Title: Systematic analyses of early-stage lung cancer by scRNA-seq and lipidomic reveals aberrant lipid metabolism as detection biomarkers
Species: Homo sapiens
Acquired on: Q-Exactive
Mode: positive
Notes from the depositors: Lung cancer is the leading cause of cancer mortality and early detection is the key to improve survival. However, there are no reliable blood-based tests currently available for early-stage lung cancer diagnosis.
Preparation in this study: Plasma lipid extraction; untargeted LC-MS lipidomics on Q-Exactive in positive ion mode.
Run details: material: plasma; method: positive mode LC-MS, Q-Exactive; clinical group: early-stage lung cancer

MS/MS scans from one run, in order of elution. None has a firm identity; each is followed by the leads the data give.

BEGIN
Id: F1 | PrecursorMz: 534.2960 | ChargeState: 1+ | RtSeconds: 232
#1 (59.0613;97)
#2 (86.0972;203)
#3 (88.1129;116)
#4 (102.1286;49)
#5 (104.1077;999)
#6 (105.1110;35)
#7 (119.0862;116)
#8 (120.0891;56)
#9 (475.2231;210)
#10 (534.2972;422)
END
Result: Probably LPC 16:0, C24H50NO7P, as [M+K]+. Confidence 0.83.
Peak formulas, by exact mass: m/z 86.0972 C5H12N+ | m/z 88.1129 C5H14N+ | m/z 102.1286 C6H16N+ | m/z 104.1077 C5H14NO+ | m/z 119.0862 C9H11+ | m/z 475.2231 C21H41KO7P+ loss of C3H9N | m/z 534.2972 C24H50KNO7P+ precursor

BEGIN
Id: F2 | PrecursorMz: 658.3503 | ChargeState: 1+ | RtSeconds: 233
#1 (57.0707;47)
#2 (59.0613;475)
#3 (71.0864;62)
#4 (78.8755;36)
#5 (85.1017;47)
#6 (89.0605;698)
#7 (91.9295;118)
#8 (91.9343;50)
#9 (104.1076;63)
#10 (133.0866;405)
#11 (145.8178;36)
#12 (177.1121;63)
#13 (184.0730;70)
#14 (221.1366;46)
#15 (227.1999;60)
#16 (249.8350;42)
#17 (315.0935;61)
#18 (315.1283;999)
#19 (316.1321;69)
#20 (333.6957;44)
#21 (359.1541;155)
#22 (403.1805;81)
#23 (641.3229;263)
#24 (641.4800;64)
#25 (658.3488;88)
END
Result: Low-mass fragments fit 104.1076 C5H14NO+, 89.0605 C4H9O2+, 71.0864 C5H11+, 59.0613 C2H7N2+. Possible markers: 89.0605 (polyethylene glycol unit).

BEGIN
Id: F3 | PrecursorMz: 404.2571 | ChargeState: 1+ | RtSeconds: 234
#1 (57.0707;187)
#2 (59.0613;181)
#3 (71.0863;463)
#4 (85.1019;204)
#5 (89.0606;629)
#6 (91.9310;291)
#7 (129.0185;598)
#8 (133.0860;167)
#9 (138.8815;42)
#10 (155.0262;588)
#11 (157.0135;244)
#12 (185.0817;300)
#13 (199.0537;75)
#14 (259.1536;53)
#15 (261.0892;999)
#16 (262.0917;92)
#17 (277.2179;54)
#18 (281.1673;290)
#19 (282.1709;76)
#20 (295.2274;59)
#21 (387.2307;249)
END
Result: Ion formula C21H39ClNO4+; adduct and structure open. A better scan would help confirm this. Confidence 0.94.
Peak formulas, by exact mass: m/z 57.0707 C4H9+ | m/z 71.0863 C5H11+ | m/z 85.1019 C6H13+ | m/z 129.0185 C5H5O4+ | m/z 155.0262 C8H8ClO+ | m/z 185.0817 C9H13O4+ | m/z 199.0537 C10H12ClO2+ | m/z 261.0892 C12H18ClO4+ loss of C9H21N | m/z 277.2179 C18H29O2+ loss of C3H10ClNO2 | m/z 295.2274 C18H31O3+ loss of C3H8ClNO | m/z 387.2307 C21H36ClO4+ loss of NH3

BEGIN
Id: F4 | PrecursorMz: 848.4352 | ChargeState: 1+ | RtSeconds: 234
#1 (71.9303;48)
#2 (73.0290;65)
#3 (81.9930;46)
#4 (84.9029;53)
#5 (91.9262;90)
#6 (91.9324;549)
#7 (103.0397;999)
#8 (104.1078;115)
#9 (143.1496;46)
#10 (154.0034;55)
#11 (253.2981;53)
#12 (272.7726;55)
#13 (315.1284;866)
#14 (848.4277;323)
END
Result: Low-mass fragments fit 104.1078 C5H14NO+, 103.0397 C4H7O3+, 73.0290 C3H5O2+.

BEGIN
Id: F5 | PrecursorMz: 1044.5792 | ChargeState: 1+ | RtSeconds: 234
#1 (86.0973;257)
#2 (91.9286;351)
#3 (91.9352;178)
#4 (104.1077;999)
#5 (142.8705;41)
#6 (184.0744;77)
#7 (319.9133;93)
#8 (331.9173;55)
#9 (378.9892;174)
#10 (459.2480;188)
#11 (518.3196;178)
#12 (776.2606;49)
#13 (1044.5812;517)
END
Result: Low-mass fragments fit 104.1077 C5H14NO+, 86.0973 C5H12N+. Possible markers: 104.1077 (choline).

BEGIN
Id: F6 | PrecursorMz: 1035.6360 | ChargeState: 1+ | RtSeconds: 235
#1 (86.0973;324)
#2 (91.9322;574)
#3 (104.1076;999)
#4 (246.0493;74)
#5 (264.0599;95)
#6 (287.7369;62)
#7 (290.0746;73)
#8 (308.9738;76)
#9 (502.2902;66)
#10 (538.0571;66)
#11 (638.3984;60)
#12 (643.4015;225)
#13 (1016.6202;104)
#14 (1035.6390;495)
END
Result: Low-mass fragments fit 104.1076 C5H14NO+, 86.0973 C5H12N+. Possible markers: 104.1076 (choline), 86.0973 (leucine or isoleucine immonium).

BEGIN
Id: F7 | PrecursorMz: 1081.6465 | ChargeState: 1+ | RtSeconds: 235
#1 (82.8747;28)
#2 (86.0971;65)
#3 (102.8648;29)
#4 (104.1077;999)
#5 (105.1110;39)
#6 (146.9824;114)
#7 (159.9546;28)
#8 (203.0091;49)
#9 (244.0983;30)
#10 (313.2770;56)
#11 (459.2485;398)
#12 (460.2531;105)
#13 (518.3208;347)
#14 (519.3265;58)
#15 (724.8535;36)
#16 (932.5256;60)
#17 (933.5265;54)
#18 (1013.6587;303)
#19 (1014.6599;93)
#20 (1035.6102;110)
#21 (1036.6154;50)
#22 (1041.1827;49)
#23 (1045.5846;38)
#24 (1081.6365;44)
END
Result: Neutral losses: C2H6O to 1035.6102. Low-mass fragments fit 104.1077 C5H14NO+, 86.0971 C5H12N+. Possible markers: 104.1077 (choline).

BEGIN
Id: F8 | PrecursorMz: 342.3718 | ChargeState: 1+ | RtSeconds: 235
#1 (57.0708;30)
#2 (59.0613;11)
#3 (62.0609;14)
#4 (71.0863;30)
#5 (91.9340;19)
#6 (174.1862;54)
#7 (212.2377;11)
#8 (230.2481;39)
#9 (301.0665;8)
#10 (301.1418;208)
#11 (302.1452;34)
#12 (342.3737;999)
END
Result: Low-mass fragments fit 174.1862 C10H24NO+, 71.0863 C5H11+, 62.0609 C2H8NO+, 59.0613 C2H7N2+, 57.0708 C4H9+.
